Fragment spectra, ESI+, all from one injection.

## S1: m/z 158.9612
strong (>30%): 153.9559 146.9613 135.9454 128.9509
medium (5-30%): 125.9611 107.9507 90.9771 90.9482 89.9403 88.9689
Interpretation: Reads as inorganic or metal-containing ion. (p = 0.80). Eluted at 2.8 min.

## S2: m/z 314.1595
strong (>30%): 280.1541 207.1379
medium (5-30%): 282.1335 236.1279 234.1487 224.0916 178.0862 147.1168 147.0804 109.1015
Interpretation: Precursor loses CH4O to 282.1335. Main product ions: 234.1487 C14H20NO2+, 207.1379 C13H19O2+. Ion C15H24NO6+, likely [M+H]+ of C15H23NO6; structure open. (p = 0.89). Eluted at 3.2 min.
Chance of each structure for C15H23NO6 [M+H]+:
- CC(=CC=CC(C)(C)OO)C1CNC(C(=O)O)C1CC(=O)O (in silico) (0.13)
- other (0.87)

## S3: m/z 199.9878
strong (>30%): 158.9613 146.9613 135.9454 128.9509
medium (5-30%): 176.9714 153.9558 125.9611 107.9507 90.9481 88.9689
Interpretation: Reads as inorganic or metal-containing ion. (p = 0.80). Eluted at 4.2 min.

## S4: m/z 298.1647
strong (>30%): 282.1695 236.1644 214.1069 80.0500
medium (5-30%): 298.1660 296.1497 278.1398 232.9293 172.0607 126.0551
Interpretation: Main product ions: 236.1644 C14H22NO2+, 172.0607 C7H10NO4+, 126.0551 C6H8NO2+, 80.0500 C5H6N+. Ion C15H24NO5+, likely [M+H]+ of C15H23NO5; structure open. (p = 0.70). Eluted at 5.4 min.
Chance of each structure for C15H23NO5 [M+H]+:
- CC(=CCC=C(C)C1CNC(C(=O)O)C1CC(=O)O)CO (0.16)
- other (0.84)

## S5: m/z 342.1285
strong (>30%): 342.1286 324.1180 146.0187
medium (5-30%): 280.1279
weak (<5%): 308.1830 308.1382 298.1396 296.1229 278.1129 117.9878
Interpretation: Precursor loses H2O to 324.1180, CO2 to 298.1396, CH2O2 to 296.1229. Eluted at 3.3 min.

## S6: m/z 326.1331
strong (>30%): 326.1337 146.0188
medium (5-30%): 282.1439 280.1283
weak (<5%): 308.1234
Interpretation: Precursor loses CO2 to 282.1439, CH2O2 to 280.1283. Eluted at 5.4 min.

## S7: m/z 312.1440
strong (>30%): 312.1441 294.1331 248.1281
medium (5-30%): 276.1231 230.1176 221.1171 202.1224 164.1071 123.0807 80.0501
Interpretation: Precursor loses 2 H2O to 276.1231, CH2O2 + H2O to 248.1281. Composition C15H22NO6+; not identified further. (p = 1.00). Eluted at 2.1 min.

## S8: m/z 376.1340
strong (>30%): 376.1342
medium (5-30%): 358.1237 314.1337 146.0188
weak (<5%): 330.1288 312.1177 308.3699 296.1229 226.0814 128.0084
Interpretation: Precursor loses H2O to 358.1237, CH2O2 to 330.1288. Fragment formulas: 358.1237 C18H20N3O3S+, 330.1288 C17H20N3O2S+, 314.1337 C17H20N3OS+, 296.1229 C17H18N3S+. Best ion formula, uncertain: C18H22N3O4S+. (p = 0.59). Eluted at 1.0 min.

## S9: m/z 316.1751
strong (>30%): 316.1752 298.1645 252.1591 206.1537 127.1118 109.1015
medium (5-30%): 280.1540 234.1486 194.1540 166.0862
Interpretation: Precursor loses H2O to 298.1645, 2 H2O to 280.1540, CH2O2 + H2O to 252.1591. Main product ions: 252.1591 C14H22NO3+, 206.1537 C13H20NO+, 127.1118 C8H15O+, 109.1015 C8H13+. Ion C15H26NO6+, likely [M+H]+ of C15H25NO6; structure open. (p = 0.83). Eluted at 2.0 min.

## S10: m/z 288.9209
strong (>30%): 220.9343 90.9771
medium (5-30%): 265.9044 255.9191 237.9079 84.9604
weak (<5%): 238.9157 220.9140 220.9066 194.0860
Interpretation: Reads as inorganic or metal-containing ion. (p = 0.80). Eluted at 5.4 min.

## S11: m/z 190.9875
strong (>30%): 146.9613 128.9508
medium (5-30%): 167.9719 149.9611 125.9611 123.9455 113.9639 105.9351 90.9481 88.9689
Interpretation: Reads as inorganic or metal-containing ion. (p = 0.80). Eluted at 0.7 min.

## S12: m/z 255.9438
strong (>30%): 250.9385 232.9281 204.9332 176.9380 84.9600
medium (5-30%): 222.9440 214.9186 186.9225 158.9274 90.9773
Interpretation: Reads as inorganic or metal-containing ion. (p = 0.80). Eluted at 4.4 min.

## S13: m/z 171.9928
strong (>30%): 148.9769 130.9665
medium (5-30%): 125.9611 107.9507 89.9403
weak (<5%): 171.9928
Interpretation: Reads as inorganic or metal-containing ion. (p = 0.80). Eluted at 1.5 min.

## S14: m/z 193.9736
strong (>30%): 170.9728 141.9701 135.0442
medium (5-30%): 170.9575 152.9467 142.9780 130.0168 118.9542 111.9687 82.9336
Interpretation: Reads as inorganic or metal-containing ion. (p = 0.80). Eluted at 1.9 min.

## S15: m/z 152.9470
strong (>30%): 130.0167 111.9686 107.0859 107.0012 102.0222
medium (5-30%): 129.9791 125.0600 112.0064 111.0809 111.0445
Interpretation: No confident match or formula. Eluted at 0.6 min.

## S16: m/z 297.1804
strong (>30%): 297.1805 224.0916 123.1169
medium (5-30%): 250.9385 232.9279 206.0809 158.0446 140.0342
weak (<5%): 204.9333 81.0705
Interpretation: Best ion formula, uncertain: C15H25N2O4+. The call may need more than this one scan. (p = 0.77). Eluted at 2.0 min.

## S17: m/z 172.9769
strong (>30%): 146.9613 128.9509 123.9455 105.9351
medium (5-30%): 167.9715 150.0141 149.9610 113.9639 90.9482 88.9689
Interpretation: Reads as inorganic or metal-containing ion. (p = 0.80). Eluted at 0.8 min.

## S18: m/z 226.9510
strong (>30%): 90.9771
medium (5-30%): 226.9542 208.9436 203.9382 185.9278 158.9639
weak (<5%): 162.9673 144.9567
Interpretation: Reads as inorganic or metal-containing ion. (p = 0.80). Eluted at 0.6 min.

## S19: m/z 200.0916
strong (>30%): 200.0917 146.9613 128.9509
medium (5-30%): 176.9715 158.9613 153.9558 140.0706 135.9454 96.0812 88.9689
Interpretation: Reads as inorganic or metal-containing ion. (p = 0.80). Eluted at 5.4 min.

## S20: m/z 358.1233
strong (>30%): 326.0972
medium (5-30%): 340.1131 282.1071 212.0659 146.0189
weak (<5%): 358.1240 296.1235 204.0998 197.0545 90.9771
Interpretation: Precursor loses H2O to 340.1131, CH4O to 326.0972. Eluted at 3.7 min.

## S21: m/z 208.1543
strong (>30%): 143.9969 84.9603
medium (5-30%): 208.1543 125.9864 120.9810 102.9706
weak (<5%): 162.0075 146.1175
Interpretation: Best ion formula, uncertain: C9H22NO4+. This scan alone may not settle the call. Much of the strong signal is not assigned to this ion. Eluted at 0.9 min.

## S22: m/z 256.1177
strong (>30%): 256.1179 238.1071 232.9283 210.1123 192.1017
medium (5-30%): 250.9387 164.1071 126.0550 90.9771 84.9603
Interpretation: Precursor loses H2O to 238.1071, CH2O2 to 210.1123, CH2O2 + H2O to 192.1017. Peaks explained: 210.1123 C11H16NO3+, 192.1017 C11H14NO2+. Ion C12H18NO5+, likely [M+H]+ of C12H17NO5; structure open. Likely class: Carboxylic acids and derivatives. (p = 0.78). Eluted at 1.0 min.

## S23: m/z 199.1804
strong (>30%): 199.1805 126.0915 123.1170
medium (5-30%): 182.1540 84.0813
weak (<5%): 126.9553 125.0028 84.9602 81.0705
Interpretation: Precursor loses NH3 to 182.1540. Main product ions: 182.1540 C11H20NO+, 126.0915 C7H12NO+, 123.1170 C9H15+, 84.0813 C5H10N+. [M+H]+ of C11H22N2O; best candidate, uncertain: N-(2,2,6,6-tetramethylpiperidin-4-yl)acetamide, CC(=O)NC1CC(C)(C)NC(C)(C)C1. (p = 0.53). Eluted at 1.0 min.
Chance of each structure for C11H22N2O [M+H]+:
- N-(2,2,6,6-tetramethylpiperidin-4-yl)acetamide, CC(=O)NC1CC(C)(C)NC(C)(C)C1 (0.53)
- other (0.47)

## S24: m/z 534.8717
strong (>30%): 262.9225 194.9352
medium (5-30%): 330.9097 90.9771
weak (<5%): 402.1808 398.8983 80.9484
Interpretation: Reads as inorganic or metal-containing ion. (p = 0.80). Eluted at 0.6 min.

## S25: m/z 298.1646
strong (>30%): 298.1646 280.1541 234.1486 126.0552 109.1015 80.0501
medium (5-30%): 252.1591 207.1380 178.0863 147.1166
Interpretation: Precursor loses H2O to 280.1541, CH2O2 to 252.1591, CH2O2 + H2O to 234.1486. Main product ions: 280.1541 C15H22NO4+, 234.1486 C14H20NO2+, 126.0552 C6H8NO2+. Ion C15H24NO5+, likely [M+H]+ of C15H23NO5; structure open. (p = 0.78). Eluted at 3.9 min.

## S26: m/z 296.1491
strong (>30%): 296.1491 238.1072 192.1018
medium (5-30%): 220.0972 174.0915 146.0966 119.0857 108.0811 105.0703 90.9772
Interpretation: Fragment formulas: 238.1072 C12H16NO4+, 192.1018 C11H14NO2+. Ion C15H22NO5+, likely [M+H]+ of C15H21NO5; structure open. (p = 0.82). Eluted at 5.1 min.

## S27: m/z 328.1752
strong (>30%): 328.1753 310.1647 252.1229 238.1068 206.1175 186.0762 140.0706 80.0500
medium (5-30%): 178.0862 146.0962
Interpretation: Precursor loses H2O to 310.1647. Ion C16H26NO6+, likely [M+H]+ of C16H25NO6; structure open. (p = 0.81). Eluted at 2.9 min.

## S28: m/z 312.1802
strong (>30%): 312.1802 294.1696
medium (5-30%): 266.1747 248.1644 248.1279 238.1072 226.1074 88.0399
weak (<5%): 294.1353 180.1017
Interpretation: Precursor loses H2O to 294.1696, CH2O2 + H2O to 248.1644. Assigned ions: 248.1644 C15H22NO2+, 248.1279 C14H18NO3+, 226.1074 C11H16NO4+. Ion C16H26NO5+, likely [M+H]+ of C16H25NO5; structure open. Eluted at 3.4 min.

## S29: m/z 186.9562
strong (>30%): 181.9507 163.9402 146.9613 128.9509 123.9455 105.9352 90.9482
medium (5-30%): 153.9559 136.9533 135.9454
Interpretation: Reads as inorganic or metal-containing ion. (p = 0.80). Eluted at 4.6 min.

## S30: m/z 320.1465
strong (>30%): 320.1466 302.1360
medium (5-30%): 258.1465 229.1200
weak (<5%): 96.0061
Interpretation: Precursor loses H2O to 302.1360. Assigned ions: 258.1465 C14H21NNaO2+, 229.1200 C13H18NaO2+. Ion C15H23NNaO5+, likely [M+Na]+ of C15H23NO5; structure open. Eluted at 2.6 min.

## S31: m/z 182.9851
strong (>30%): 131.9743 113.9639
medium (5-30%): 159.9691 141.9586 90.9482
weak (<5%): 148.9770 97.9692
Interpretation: Reads as inorganic or metal-containing ion. (p = 0.80). Eluted at 1.2 min.

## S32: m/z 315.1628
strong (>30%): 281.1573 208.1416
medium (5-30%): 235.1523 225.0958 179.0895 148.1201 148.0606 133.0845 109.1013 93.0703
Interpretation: Composition C15H24NO6+; not identified further. The selected precursor is its M+1 isotope peak. Eluted at 3.7 min.

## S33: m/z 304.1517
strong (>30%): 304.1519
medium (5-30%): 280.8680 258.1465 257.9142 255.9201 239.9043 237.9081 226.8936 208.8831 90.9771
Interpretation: Precursor loses CH2O2 to 258.1465. Composition C15H23NNaO4+; not identified further. Another ion of the same compound would help confirm this. Eluted at 5.2 min.

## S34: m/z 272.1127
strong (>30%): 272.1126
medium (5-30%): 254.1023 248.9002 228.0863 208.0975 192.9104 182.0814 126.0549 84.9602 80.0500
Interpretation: Precursor loses H2O to 254.1023, CH2O2 + H2O to 208.0975, C6H10O4 to 126.0549. Main product ions: 228.0863 C10H14NO5+, 182.0814 C9H12NO3+. Ion C12H18NO6+, likely [M+H]+ of C12H17NO6; structure open. (p = 0.78). Eluted at 0.7 min.
Chance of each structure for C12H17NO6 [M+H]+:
- O=C(O)CC12OC3CCCOC3C1CNC2C(=O)O (0.20)
- CC(=CCC(=O)O)C1CNC(C(=O)O)C1CC(=O)O (0.08)
- O=C(O)CCC1CC(O)C2CCC(C(=O)O)N2C1=O (0.05)
- other (0.67)

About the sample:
Acquired on: Q Exactive
Method: Q Exactive, positive mode, top5 DDA
Run type: standard
Project: Pseudonitzschia Cell Extracts 191228
